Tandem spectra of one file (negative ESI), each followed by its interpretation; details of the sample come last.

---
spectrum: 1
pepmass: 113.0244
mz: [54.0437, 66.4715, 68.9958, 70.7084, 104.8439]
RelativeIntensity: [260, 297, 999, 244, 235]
Ion formula probably C5H5O3-. A better scan would help confirm this. Much of the strong signal is not assigned to this ion. The spectrum may be mixed. Retention time: 14.9 min. Collision energy 40.

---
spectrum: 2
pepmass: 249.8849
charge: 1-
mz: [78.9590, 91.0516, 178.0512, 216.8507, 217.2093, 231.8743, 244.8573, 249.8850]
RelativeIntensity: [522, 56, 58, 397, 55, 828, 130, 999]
Likely inorganic or metal-containing ion. (p = 0.80). Retention time: 14.9 min. Collision energy 40.

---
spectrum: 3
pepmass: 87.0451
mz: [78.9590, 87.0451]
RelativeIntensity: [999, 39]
Ion formula probably C4H7O2-. Much of the strong signal is not assigned to this ion. The spectrum may be mixed. Retention time: 14.9 min. Collision energy 40.

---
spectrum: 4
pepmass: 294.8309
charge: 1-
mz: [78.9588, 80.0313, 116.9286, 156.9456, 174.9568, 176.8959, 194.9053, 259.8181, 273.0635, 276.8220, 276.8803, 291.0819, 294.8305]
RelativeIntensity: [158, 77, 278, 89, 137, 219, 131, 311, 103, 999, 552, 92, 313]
Likely inorganic or metal-containing ion. (p = 0.80). Retention time: 14.9 min. Collision energy 40.

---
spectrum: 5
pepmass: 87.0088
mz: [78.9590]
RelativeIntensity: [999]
Ion formula probably C3H3O3-. Much of the strong signal is not assigned to this ion. The spectrum may be mixed. Retention time: 14.9 min. Collision energy 40.

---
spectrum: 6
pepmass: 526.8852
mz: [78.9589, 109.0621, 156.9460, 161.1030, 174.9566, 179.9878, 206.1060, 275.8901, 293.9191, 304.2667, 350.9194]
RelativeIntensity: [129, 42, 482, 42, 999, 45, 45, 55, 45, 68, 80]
Likely inorganic or metal-containing ion. (p = 0.80). Retention time: 14.9 min. Collision energy 40.

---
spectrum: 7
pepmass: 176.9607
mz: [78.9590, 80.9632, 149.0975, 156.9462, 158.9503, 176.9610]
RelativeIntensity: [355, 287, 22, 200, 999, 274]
Likely inorganic or metal-containing ion. (p = 0.80). Retention time: 14.9 min. Collision energy 40.

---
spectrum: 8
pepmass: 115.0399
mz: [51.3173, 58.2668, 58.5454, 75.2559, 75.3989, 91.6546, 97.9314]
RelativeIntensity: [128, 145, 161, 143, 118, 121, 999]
Ion formula C5H7O3-; adduct and structure open. A better scan would help confirm this. The spectrum may be mixed. Retention time: 14.9 min. Collision energy 40.

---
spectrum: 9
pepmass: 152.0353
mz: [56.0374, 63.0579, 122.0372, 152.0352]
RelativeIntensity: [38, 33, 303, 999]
C7H6NO3-; most likely C7H7NO3 as [M-H]-. No structure assigned. Retention time: 15.0 min. Collision energy 40.

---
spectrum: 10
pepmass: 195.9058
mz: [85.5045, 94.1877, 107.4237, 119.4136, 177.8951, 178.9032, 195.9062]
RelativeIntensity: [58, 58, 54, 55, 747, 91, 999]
Likely inorganic or metal-containing ion. A better scan would help confirm this. (p = 0.78). Retention time: 15.0 min. Collision energy 40.

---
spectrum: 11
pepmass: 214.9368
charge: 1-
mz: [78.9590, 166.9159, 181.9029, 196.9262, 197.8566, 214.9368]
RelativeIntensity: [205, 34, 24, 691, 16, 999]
Likely inorganic or metal-containing ion. (p = 0.80). Retention time: 15.0 min. Collision energy 40.

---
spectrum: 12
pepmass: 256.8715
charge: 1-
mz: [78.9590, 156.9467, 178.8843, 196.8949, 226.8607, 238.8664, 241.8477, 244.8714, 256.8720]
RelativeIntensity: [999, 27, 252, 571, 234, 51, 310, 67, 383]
Likely inorganic or metal-containing ion. (p = 0.80). Retention time: 15.0 min. Collision energy 40.

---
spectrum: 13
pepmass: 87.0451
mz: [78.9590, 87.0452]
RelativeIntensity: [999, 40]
Ion formula probably C4H7O2-. Much of the strong signal is not assigned to this ion. The spectrum may be mixed. Retention time: 15.3 min. Collision energy 40.

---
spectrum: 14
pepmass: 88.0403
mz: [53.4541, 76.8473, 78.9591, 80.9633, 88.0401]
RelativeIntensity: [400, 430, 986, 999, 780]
C3H6NO2-; most likely C3H7NO2 as [M-H]-. No structure assigned. Much of the strong signal is not assigned to this ion. The spectrum may be mixed. Retention time: 15.3 min. Collision energy 40.

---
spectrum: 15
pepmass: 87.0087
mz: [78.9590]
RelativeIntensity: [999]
Ion formula probably C3H3O3-. Much of the strong signal is not assigned to this ion. The spectrum may be mixed. Retention time: 15.3 min. Collision energy 40.

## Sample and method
Acquired on: Thermo Q Exactive HF-X Orbitrap
Run type: pooled QC
Method: negative ion data-dependent MS/MS
Run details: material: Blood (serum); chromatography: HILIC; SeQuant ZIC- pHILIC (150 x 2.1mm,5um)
Data set: Aromatic Microbial Metabolite Hippuric Acid Potentiates Pro-Inflammatory Responses in Macrophages through TLR-MyD88 Signaling and Lipid Remodeling - Non-targeted metabolomics of C57BL/6 mice infected with Escherichia coli
